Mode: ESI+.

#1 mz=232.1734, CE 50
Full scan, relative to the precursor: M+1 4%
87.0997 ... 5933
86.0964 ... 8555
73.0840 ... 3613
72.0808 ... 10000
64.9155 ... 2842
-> Tentatively ValylIsoleucine, CCC(C)C(NC(=O)C(N)C(C)C)C(=O)O or a related isomer (C11H22N2O3, [M+H]+). Likely class: Carboxylic acids and derivatives. The selected precursor is its M+1 isotope peak. tR 20 s.

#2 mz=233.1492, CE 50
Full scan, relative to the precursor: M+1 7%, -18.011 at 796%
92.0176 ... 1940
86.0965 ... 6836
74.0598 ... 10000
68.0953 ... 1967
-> Likely formula C10H20N2O4 ([M+H]+, ion C10H21N2O4+). Likely class: Carboxylic acids and derivatives. tR 20 s.
Assigned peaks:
74.0598 C3H8NO+
86.0965 C5H12N+

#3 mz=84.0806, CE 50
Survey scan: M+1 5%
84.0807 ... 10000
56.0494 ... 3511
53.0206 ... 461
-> Likely formula C5H9N ([M+H]+, ion C5H10N+). This scan alone may not settle the call. tR 19 s.
Structure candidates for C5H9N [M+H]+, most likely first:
Pentanenitrile, CCCCC#N (13%)
none of these (87%)
Assigned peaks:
56.0494 C3H6N+ loss of C2H4
84.0807 C5H10N+ precursor

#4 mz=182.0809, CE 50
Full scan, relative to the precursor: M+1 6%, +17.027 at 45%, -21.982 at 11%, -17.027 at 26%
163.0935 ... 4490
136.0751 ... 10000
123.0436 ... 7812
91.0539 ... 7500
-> Tentatively Tyrosine, NC(Cc1ccc(O)cc1)C(=O)O or a related isomer (C9H11NO3, [M+H]+). tR 20 s.
Structure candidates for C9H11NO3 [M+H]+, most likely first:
Tyrosine, NC(Cc1ccc(O)cc1)C(=O)O (40%)
3-Hydroxyphenylalanine, NC(Cc1cccc(O)c1)C(=O)O (16%)
none of these (44%)
Assigned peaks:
91.0539 C7H7+ loss of C2H5NO3
123.0436 C7H7O2+ loss of C2H5NO
136.0751 C8H10NO+ loss of CH2O2

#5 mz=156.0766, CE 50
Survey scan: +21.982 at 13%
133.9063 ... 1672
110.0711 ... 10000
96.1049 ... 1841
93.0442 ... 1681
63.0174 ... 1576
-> Likely formula C6H9N3O2 ([M+H]+, ion C6H10N3O2+). tR 20 s.
Structure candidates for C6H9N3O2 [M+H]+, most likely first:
histidine, NC(Cc1c[nH]cn1)C(=O)O (37%)
Cc1ncc(N)n1CC(=O)O (in silico) (3%)
none of these (60%)
Assigned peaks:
93.0442 C5H5N2+ loss of CH5NO2
110.0711 C5H8N3+ loss of CH2O2

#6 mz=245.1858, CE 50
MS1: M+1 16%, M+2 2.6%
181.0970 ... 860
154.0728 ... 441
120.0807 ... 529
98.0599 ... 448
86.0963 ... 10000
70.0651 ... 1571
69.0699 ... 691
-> Tentatively H-Leu-Ile-OH, CCC(C)C(NC(=O)C(N)CC(C)C)C(=O)O or a related isomer (C12H24N2O3, [M+H]+). Likely class: Carboxylic acids and derivatives. tR 22 s.
Assigned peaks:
69.0699 C5H9+
70.0651 C4H8N+
86.0963 C5H12N+
98.0599 C5H8NO+
120.0807 C8H10N+

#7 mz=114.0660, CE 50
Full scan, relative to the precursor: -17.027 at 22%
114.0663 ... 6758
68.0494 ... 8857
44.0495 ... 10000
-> Likely formula C4H7N3O ([M+H]+, ion C4H8N3O+). tR 22 s.
Structure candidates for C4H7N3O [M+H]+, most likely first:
Creatinine, CN1CC(=O)NC1=N (39%)
none of these (61%)
Assigned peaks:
44.0495 C2H6N+ loss of C2H2N2O
114.0663 C4H8N3O+ precursor

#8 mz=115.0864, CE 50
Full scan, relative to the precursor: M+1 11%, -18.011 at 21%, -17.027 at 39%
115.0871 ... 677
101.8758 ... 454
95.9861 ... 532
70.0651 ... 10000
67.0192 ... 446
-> Likely formula C5H10N2O ([M+H]+, ion C5H11N2O+). Likely class: Carboxylic acids and derivatives. tR 20 s.
Structure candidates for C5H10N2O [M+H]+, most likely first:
prolinamide, NC(=O)C1CCCN1 (30%)
none of these (70%)
Assigned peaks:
70.0651 C4H8N+ loss of CH3NO
115.0871 C5H11N2O+ precursor

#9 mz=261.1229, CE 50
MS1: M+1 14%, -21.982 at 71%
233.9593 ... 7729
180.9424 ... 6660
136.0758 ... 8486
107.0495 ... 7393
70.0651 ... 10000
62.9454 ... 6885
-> [M+H]+ of C14H16N2O3; probably cyclo(tyrosyl-prolyl), O=C1NC(Cc2ccc(O)cc2)C(=O)N2CCCC12 or a near isomer. Likely class: Carboxylic acids and derivatives. tR 22 s.
Structure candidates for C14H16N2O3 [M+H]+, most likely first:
cyclo(tyrosyl-prolyl), O=C1NC(Cc2ccc(O)cc2)C(=O)N2CCCC12 (45%)
none of these (55%)
Assigned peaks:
70.0651 C4H8N+
107.0495 C7H7O+
136.0758 C8H10NO+

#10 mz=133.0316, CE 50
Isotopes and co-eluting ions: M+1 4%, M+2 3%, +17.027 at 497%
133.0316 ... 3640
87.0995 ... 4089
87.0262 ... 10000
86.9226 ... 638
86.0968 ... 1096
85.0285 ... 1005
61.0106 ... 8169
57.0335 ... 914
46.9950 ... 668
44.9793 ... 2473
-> Neutral losses: CH2O2 to 87.0262, CH4S to 85.0285. By mass alone: 85.0285 C4H5O2+, 57.0335 C3H5O+. No formula scored well. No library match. tR 19 s.

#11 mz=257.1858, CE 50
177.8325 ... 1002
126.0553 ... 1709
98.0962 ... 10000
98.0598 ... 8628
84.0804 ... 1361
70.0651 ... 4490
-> Best ion formula, uncertain: C13H25N2O3+. The spectrum may be mixed. tR 21 s.
Assigned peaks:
70.0651 C4H8N+
84.0804 C5H10N+
98.0598 C5H8NO+
98.0962 C6H12N+
126.0553 C6H8NO2+

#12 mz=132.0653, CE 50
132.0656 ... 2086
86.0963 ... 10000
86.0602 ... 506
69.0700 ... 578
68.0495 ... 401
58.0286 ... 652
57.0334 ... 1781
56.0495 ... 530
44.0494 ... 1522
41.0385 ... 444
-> Composition C5H10NO3+; not identified further. Much of the strong signal is not assigned to this ion. The spectrum may be mixed. tR 22 s.

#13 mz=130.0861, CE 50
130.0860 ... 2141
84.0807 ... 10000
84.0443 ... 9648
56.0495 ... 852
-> Tentatively Pipecolic acid, O=C(O)C1CCCCN1 (C6H11NO2, [M+H]+). Likely class: Carboxylic acids and derivatives. The spectrum may be mixed. tR 18 s.
Structure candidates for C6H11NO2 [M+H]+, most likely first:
Pipecolic acid, O=C(O)C1CCCCN1 (70%)
none of these (30%)
Assigned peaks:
56.0495 C3H6N+ loss of C3H6O2
84.0443 C4H6NO+ loss of C2H6O
84.0807 C5H10N+ loss of CH2O2
130.0860 C6H12NO2+ precursor

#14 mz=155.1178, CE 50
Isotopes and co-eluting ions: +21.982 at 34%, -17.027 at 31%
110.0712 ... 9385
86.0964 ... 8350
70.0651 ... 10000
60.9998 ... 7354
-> Likely formula C8H14N2O ([M+H]+, ion C8H15N2O+). tR 23 s.
Structure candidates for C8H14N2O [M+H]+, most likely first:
N-cyclopropylpyrrolidine-2-carboxamide, O=C(NC1CC1)C1CCCN1 (13%)
none of these (87%)
Assigned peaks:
70.0651 C4H8N+ loss of C4H7NO
86.0964 C5H12N+ loss of C3H3NO

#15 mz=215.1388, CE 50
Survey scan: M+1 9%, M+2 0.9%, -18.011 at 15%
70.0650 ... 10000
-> [M+H]+ of C10H18N2O3; probably H-Pro-Val-OH, CC(C)C(NC(=O)C1CCCN1)C(=O)O or a near isomer. Likely class: Carboxylic acids and derivatives. tR 23 s.
Structure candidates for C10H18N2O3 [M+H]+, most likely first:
H-Pro-Val-OH, CC(C)C(NC(=O)C1CCCN1)C(=O)O (78%)
none of these (22%)
Assigned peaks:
70.0650 C4H8N+

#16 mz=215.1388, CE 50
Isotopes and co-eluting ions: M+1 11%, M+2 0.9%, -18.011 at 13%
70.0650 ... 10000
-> [M+H]+ of C10H18N2O3; probably H-Pro-Val-OH, CC(C)C(NC(=O)C1CCCN1)C(=O)O or a near isomer. Likely class: Carboxylic acids and derivatives. tR 21 s.
Structure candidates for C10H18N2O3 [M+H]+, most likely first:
H-Pro-Val-OH, CC(C)C(NC(=O)C1CCCN1)C(=O)O (78%)
none of these (22%)
Assigned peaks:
70.0650 C4H8N+

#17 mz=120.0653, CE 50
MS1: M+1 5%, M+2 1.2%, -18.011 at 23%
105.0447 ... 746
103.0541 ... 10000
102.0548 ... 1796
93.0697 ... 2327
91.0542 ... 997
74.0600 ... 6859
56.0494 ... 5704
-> Composition C4H10NO3+; not identified further. Likely class: Carboxylic acids and derivatives. tR 21 s.
Assigned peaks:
56.0494 C3H6N+ loss of CH2O2 + H2O
74.0600 C3H8NO+ loss of CH2O2
102.0548 C4H8NO2+ loss of H2O

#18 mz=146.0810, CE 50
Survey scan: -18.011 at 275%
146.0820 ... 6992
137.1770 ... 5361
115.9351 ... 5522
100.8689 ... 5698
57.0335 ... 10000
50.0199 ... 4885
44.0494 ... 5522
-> Best ion formula, uncertain: C6H12NO3+. tR 21 s.

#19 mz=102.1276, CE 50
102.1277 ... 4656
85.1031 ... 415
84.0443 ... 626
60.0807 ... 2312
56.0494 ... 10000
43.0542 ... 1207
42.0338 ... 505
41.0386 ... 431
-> Likely formula C6H15N ([M+H]+, ion C6H16N+). The spectrum may be mixed. tR 19 s.

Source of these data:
Source: Escherichia coli
Mass spectrometer: Thermo Orbitrap Exploris 240
Dose: 4x MIC
Strain: clinical isolate
Time: 0 h
Material: culture supernatant
Study: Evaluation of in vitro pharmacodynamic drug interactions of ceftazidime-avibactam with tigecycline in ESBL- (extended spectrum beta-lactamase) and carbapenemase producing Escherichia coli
